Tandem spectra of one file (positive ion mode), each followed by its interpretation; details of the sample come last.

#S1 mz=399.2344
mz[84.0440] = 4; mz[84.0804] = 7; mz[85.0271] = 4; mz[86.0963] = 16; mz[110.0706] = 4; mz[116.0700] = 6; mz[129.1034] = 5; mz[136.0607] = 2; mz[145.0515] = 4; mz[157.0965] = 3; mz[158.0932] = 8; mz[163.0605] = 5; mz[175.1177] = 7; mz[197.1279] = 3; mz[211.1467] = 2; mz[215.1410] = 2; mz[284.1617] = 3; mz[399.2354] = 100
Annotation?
Tentative composition C17H31N6O5+. Estimated probability 0.53. Elutes at 2.1 min.
Annotated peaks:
84.0440 C4H6NO+
84.0804 C5H10N+
86.0963 C5H12N+
110.0706 C5H8N3+
116.0700 C5H10NO2+
129.1034 C6H13N2O+
136.0607 C4H10NO4+
145.0515 C7H5N4+
158.0932 C6H12N3O2+
163.0605 C6H11O5+
197.1279 C10H17N2O2+
215.1410 C13H17N3+•
284.1617 C13H22N3O4+
399.2354 C17H31N6O5+ (precursor)

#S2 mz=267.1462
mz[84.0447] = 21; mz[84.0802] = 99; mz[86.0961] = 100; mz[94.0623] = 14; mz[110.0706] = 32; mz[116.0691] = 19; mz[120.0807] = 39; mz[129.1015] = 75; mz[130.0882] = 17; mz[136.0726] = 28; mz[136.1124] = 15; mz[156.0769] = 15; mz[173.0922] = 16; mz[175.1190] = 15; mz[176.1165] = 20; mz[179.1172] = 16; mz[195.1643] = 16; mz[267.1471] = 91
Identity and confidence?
Tentative composition C12H19N4O3+. Estimated probability 0.76. Elutes at 2.2 min.
Annotated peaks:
84.0447 C4H6NO+
84.0802 C5H10N+
86.0961 C5H12N+
110.0706 C5H8N3+
120.0807 C8H10N+
129.1015 C6H13N2O+
136.0726 C3H10N3O3+
136.1124 C9H14N+
156.0769 C6H10N3O2+
173.0922 C7H13N2O3+
175.1190 C6H15N4O2+
179.1172 C10H15N2O+
267.1471 C12H19N4O3+ (precursor)

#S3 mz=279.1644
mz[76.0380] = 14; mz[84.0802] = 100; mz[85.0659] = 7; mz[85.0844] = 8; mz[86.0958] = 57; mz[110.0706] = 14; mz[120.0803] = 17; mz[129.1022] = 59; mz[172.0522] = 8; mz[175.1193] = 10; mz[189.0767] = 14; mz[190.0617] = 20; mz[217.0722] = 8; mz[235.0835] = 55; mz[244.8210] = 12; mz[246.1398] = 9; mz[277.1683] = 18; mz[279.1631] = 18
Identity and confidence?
Low-mass fragments fit 120.0803 C8H10N+, 86.0958 C5H12N+, 85.0659 C5H9O+, 84.0802 C5H10N+. Formula: undetermined. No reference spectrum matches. Elutes at 2.1 min.

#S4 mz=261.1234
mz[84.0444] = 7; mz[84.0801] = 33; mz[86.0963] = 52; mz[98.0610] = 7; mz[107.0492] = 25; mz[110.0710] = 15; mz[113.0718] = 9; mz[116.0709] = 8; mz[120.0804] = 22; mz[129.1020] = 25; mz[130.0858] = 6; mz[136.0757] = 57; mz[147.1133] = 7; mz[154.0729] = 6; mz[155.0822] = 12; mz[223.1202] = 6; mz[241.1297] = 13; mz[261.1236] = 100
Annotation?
[M+H]+ of C14H16N2O3; a weak lead is cyclo(tyrosyl-prolyl), O=C1NC(Cc2ccc(O)cc2)C(=O)N2CCCC12 or something close to it. Estimated probability 0.66. Elutes at 2.3 min.
Possible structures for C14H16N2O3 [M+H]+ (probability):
66% cyclo(tyrosyl-prolyl), O=C1NC(Cc2ccc(O)cc2)C(=O)N2CCCC12
34% none of these
Annotated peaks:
84.0444 C4H6NO+
84.0801 C5H10N+
86.0963 C5H12N+
98.0610 C5H8NO+
107.0492 C7H7O+
113.0718 C5H9N2O+
116.0709 C5H10NO2+
120.0804 C8H10N+
129.1020 C6H13N2O+
130.0858 C6H12NO2+
136.0757 C8H10NO+
155.0822 C7H11N2O2+
261.1236 C14H17N2O3+ (precursor)

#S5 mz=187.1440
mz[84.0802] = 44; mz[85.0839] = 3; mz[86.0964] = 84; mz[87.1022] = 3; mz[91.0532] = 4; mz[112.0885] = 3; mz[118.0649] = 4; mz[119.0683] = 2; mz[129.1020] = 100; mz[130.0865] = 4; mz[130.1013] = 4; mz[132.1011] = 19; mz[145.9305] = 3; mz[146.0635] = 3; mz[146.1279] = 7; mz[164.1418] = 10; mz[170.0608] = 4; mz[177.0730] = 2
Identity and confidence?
Ion C9H19N2O2+, likely [M+H]+ of C9H18N2O2; structure open. This scan alone may not settle the call. Estimated probability 0.76. Elutes at 2.3 min.
Annotated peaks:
84.0802 C5H10N+
86.0964 C5H12N+
129.1020 C6H13N2O+

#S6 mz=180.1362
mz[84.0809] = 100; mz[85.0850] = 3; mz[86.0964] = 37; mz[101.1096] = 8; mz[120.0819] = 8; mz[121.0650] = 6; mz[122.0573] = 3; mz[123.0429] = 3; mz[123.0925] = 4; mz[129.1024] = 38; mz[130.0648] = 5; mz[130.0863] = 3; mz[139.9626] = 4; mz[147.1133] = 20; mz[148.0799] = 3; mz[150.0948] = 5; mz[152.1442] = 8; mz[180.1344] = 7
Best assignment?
Low-mass fragments fit 120.0819 C8H10N+, 86.0964 C5H12N+, 84.0809 C5H10N+. Formula: undetermined. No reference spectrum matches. Elutes at 2.2 min.

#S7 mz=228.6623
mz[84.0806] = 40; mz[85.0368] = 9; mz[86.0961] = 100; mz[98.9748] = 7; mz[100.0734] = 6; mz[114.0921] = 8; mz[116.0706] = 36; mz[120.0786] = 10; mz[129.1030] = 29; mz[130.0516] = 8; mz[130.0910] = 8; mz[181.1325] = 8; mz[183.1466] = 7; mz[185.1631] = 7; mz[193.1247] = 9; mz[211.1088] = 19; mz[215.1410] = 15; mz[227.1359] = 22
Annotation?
Formula: undetermined. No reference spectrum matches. Elutes at 2.1 min.

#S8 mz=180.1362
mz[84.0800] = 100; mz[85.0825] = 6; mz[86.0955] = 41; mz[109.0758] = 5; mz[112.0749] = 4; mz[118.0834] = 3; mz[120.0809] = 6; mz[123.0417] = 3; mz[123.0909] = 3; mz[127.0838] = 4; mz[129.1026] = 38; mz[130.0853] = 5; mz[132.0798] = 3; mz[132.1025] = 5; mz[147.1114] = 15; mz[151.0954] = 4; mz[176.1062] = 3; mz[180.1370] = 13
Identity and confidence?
Low-mass fragments fit 132.1025 C6H14NO2+, 120.0809 C8H10N+, 84.0800 C5H10N+. Formula: undetermined. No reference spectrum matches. Elutes at 2.2 min.

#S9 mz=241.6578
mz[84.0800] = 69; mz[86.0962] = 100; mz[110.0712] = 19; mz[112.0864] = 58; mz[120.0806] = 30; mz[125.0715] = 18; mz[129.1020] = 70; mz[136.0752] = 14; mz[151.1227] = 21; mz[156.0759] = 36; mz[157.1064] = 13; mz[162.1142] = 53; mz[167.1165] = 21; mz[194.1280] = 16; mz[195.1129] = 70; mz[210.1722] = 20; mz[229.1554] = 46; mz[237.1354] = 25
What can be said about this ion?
Formula: undetermined. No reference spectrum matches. Elutes at 2.3 min.

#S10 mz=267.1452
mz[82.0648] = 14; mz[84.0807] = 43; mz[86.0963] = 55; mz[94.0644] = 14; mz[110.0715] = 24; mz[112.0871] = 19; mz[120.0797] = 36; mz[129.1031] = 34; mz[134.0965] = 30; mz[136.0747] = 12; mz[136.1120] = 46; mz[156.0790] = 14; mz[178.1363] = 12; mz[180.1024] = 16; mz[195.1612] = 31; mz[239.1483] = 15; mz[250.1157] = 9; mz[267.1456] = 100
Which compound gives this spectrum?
Tentative composition C12H19N4O3+. Estimated probability 0.76. Elutes at 2.3 min.
Annotated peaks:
82.0648 C5H8N+
84.0807 C5H10N+
86.0963 C5H12N+
94.0644 C6H8N+
110.0715 C5H8N3+
112.0871 C5H10N3+
129.1031 C6H13N2O+
134.0965 C9H12N+
136.0747 C6H8N4+•
136.1120 C9H14N+
180.1024 C10H14NO2+
195.1612 C10H19N4+
267.1456 C12H19N4O3+ (precursor)

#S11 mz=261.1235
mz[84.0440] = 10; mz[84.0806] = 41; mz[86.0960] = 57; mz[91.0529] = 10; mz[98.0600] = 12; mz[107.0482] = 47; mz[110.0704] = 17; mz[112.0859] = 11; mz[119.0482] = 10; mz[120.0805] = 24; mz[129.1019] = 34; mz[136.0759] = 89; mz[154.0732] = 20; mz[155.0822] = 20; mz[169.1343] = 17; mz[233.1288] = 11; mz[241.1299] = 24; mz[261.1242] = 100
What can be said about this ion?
[M+H]+ of C14H16N2O3; a weak lead is cyclo(tyrosyl-prolyl), O=C1NC(Cc2ccc(O)cc2)C(=O)N2CCCC12 or something close to it. Likely class: Carboxylic acids and derivatives. Estimated probability 0.67. Elutes at 2.3 min.
Possible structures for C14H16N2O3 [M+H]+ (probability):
67% cyclo(tyrosyl-prolyl), O=C1NC(Cc2ccc(O)cc2)C(=O)N2CCCC12
33% none of these
Annotated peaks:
84.0440 C4H6NO+
84.0806 C5H10N+
86.0960 C5H12N+
98.0600 C5H8NO+
120.0805 C8H10N+
129.1019 C6H13N2O+
136.0759 C8H10NO+
154.0732 C7H10N2O2+•
155.0822 C7H11N2O2+
233.1288 C13H17N2O2+
261.1242 C14H17N2O3+ (precursor)

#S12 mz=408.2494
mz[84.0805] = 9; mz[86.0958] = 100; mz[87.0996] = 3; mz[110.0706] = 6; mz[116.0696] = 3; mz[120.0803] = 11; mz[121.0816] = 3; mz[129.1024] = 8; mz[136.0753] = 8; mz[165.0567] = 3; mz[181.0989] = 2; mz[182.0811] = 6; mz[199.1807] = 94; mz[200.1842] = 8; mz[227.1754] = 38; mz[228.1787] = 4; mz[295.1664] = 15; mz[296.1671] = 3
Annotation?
Likely Leu-Leu-Tyr, CC(C)CC(N)C(=O)NC(CC(C)C)C(=O)NC(Cc1ccc(O)cc1)C(=O)O or a close isomer (C21H33N3O5, [M+H]+). Estimated probability 0.88. Elutes at 2.5 min.
Possible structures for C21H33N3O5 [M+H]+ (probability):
7% Leu-Leu-Tyr, CC(C)CC(N)C(=O)NC(CC(C)C)C(=O)NC(Cc1ccc(O)cc1)C(=O)O
5% Leu-Ile-Tyr, CCC(C)C(NC(=O)C(N)CC(C)C)C(=O)NC(Cc1ccc(O)cc1)C(=O)O
3% Ile-Leu-Tyr, CCC(C)C(N)C(=O)NC(CC(C)C)C(=O)NC(Cc1ccc(O)cc1)C(=O)O
85% none of these
Annotated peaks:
84.0805 C5H10N+
86.0958 C5H12N+
110.0706 C5H8N3+
120.0803 C8H10N+
129.1024 C6H13N2O+
136.0753 C8H10NO+
182.0811 C9H12NO3+
199.1807 C11H23N2O+
227.1754 C12H23N2O2+
295.1664 C15H23N2O4+

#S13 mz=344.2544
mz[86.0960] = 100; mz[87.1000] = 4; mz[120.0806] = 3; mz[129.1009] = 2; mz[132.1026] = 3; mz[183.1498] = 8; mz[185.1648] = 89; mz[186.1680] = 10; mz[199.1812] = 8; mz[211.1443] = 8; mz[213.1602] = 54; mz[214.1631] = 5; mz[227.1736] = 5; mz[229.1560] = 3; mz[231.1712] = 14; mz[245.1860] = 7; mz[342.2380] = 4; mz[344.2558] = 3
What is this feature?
[M+H]+ of C17H33N3O4; a weak lead is Val-Leu-Ile, CCC(C)C(NC(=O)C(CC(C)C)NC(=O)C(N)C(C)C)C(=O)O or something close to it. Estimated probability 0.51. Elutes at 2.6 min.
Annotated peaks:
86.0960 C5H12N+
183.1498 C10H19N2O+
185.1648 C10H21N2O+
199.1812 C11H23N2O+
211.1443 C11H19N2O2+
213.1602 C11H21N2O2+
231.1712 C11H23N2O3+
245.1860 C12H25N2O3+
344.2558 C17H34N3O4+ (precursor)

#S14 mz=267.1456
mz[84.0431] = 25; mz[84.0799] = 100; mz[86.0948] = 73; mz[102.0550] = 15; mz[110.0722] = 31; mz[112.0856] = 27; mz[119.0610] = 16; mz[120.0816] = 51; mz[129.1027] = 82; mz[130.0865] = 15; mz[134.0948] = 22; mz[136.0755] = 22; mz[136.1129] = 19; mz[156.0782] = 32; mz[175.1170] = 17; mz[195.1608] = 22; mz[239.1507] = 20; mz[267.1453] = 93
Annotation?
Tentative composition C12H19N4O3+. This scan alone may not settle the call. Estimated probability 0.75. Elutes at 2.2 min.
Annotated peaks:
102.0550 C4H8NO2+
110.0722 C5H8N3+
119.0610 C7H7N2+
120.0816 C8H10N+
129.1027 C6H13N2O+
130.0865 C6H12NO2+
136.0755 C8H10NO+
136.1129 C9H14N+
195.1608 C10H19N4+
239.1507 C11H19N4O2+
267.1453 C12H19N4O3+ (precursor)

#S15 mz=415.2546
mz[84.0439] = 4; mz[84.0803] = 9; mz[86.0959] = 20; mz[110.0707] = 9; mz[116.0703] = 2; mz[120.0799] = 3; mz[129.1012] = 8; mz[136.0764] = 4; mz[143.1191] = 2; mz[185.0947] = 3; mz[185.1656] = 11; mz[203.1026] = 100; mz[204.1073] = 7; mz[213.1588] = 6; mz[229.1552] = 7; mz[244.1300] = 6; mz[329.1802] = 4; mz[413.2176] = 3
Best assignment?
Tentative composition C19H35N4O6+. This scan alone may not settle the call. Estimated probability 0.72. Elutes at 2.2 min.
Annotated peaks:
84.0439 C4H6NO+
84.0803 C5H10N+
86.0959 C5H12N+
110.0707 C5H8N3+
185.1656 C10H21N2O+
203.1026 C8H15N2O4+
229.1552 C11H21N2O3+
244.1300 C10H18N3O4+

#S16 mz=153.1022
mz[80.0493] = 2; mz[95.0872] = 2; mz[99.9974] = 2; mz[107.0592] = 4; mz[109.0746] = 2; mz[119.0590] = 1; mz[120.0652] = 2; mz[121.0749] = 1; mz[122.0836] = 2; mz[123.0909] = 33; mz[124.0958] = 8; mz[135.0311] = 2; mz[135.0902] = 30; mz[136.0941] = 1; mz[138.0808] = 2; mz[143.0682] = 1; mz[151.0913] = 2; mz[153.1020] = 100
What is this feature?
Composition C8H13N2O+; not identified further. This scan alone may not settle the call. Elutes at 2.1 min.

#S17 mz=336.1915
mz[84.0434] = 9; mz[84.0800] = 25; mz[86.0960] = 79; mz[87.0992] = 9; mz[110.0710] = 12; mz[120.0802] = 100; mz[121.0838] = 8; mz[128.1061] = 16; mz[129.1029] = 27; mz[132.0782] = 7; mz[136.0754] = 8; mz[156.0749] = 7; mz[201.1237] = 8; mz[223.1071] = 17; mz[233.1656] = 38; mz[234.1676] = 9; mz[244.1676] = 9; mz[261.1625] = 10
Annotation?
[M+H]+ of C17H25N3O4; a weak lead is Leu-Phe-Gly, CC(C)CC(N)C(=O)NC(Cc1ccccc1)C(=O)NCC(=O)O or something close to it. Estimated probability 0.52. Elutes at 2.5 min.
Possible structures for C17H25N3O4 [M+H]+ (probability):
38% Leu-Phe-Gly, CC(C)CC(N)C(=O)NC(Cc1ccccc1)C(=O)NCC(=O)O
7% Ile-Phe-Gly, CCC(C)C(N)C(=O)NC(Cc1ccccc1)C(=O)NCC(=O)O
55% none of these
Annotated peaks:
84.0800 C5H10N+
86.0960 C5H12N+
110.0710 C5H8N3+
120.0802 C8H10N+
129.1029 C6H13N2O+
136.0754 C8H10NO+
201.1237 C9H17N2O3+
223.1071 C11H15N2O3+
233.1656 C14H21N2O+

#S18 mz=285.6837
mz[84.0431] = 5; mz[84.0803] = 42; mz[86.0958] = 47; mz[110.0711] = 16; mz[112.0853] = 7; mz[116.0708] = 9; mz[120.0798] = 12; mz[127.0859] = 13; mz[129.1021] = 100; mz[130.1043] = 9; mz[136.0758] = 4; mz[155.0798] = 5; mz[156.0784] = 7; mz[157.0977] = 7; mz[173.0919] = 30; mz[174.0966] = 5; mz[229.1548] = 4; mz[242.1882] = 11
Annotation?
Low-mass fragments fit 84.0803 C5H10N+. Formula: undetermined. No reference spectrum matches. Elutes at 2.2 min.

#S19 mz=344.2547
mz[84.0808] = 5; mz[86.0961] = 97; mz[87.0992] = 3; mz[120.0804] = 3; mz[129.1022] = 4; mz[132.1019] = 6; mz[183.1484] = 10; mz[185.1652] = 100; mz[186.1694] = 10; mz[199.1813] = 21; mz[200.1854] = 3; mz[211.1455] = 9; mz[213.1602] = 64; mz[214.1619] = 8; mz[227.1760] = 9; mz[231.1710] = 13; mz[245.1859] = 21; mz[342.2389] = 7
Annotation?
[M+H]+ of C17H33N3O4; a weak lead is Val-Leu-Ile, CCC(C)C(NC(=O)C(CC(C)C)NC(=O)C(N)C(C)C)C(=O)O or something close to it. Likely class: Polypeptides. Estimated probability 0.51. Elutes at 2.6 min.
Annotated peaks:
84.0808 C5H10N+
86.0961 C5H12N+
132.1019 C6H14NO2+
183.1484 C10H19N2O+
185.1652 C10H21N2O+
199.1813 C11H23N2O+
211.1455 C11H19N2O2+
213.1602 C11H21N2O2+
227.1760 C12H23N2O2+
231.1710 C11H23N2O3+
245.1859 C12H25N2O3+

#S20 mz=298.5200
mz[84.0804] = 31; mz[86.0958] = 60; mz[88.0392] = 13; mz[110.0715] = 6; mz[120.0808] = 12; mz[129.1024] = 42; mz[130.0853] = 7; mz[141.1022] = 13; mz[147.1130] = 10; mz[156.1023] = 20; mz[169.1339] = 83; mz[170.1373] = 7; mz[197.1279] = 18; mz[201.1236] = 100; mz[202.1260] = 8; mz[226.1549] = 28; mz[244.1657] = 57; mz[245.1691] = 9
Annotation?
Low-mass fragments fit 88.0392 C3H6NO2+, 86.0958 C5H12N+, 84.0804 C5H10N+. Formula: undetermined. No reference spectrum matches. Elutes at 2.4 min.

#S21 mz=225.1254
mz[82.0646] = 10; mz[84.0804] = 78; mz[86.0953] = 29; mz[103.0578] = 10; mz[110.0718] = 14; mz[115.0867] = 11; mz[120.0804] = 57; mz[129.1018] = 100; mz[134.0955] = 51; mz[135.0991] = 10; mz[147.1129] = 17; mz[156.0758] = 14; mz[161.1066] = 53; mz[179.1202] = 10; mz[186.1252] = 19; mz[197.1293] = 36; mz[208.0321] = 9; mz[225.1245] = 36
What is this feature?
Ion C11H17N2O3+, likely [M+H]+ of C11H16N2O3; structure open. Estimated probability 0.72. Elutes at 2.2 min.
Annotated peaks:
82.0646 C5H8N+
84.0804 C5H10N+
115.0867 C5H11N2O+
120.0804 C8H10N+
129.1018 C6H13N2O+
161.1066 C10H13N2+
197.1293 C10H17N2O2+
225.1245 C11H17N2O3+ (precursor)

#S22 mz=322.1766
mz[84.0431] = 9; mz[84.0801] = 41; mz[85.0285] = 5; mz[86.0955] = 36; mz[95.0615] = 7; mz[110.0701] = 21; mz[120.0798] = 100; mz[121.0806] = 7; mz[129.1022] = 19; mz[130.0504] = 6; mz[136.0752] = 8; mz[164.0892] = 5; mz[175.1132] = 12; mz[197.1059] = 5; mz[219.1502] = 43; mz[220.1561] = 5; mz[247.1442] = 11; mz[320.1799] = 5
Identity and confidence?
Ion C16H24N3O4+, likely [M+H]+ of C16H23N3O4; structure open. Elutes at 2.2 min.

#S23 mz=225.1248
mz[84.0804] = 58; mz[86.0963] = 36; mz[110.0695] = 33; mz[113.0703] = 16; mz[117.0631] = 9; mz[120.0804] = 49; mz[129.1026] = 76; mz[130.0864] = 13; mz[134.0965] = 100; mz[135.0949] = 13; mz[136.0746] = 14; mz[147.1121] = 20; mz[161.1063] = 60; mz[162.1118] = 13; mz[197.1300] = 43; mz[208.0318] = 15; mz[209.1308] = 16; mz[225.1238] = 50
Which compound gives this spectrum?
Ion C11H17N2O3+, likely [M+H]+ of C11H16N2O3; structure open. Estimated probability 0.71. Elutes at 2.1 min.
Annotated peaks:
84.0804 C5H10N+
86.0963 C5H12N+
113.0703 C5H9N2O+
120.0804 C8H10N+
129.1026 C6H13N2O+
130.0864 C6H12NO2+
134.0965 C9H12N+
197.1300 C10H17N2O2+
225.1238 C11H17N2O3+ (precursor)

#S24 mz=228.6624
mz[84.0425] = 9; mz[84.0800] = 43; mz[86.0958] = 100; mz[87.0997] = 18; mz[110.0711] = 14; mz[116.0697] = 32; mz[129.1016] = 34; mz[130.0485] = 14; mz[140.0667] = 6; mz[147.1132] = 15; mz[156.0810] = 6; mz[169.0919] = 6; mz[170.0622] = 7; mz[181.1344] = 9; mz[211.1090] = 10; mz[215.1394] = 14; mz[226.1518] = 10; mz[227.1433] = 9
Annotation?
Formula: undetermined. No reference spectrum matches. Elutes at 2.1 min.

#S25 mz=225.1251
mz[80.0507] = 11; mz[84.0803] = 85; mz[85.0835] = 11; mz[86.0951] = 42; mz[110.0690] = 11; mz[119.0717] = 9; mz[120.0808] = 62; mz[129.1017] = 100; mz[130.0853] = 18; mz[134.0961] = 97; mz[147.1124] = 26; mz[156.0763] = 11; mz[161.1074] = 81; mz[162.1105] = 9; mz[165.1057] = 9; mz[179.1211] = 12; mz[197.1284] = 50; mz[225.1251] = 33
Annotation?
Ion C11H17N2O3+, likely [M+H]+ of C11H16N2O3; structure open. Estimated probability 0.72. Elutes at 2.2 min.
Annotated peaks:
80.0507 C5H6N+
84.0803 C5H10N+
120.0808 C8H10N+
129.1017 C6H13N2O+
134.0961 C9H12N+
161.1074 C10H13N2+
197.1284 C10H17N2O2+
225.1251 C11H17N2O3+ (precursor)

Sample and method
Organism: Eggerthella lenta
Instrument: maXis
Preparation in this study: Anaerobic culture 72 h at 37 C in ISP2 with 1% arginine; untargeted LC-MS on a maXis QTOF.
This injection: setting: anaerobic, 37 C; method: maXis; medium: ISP2 with 1% arginine; strain: CC75D52; time: 72 h
Data set: UCSF E lenta cultures of 30 isolates
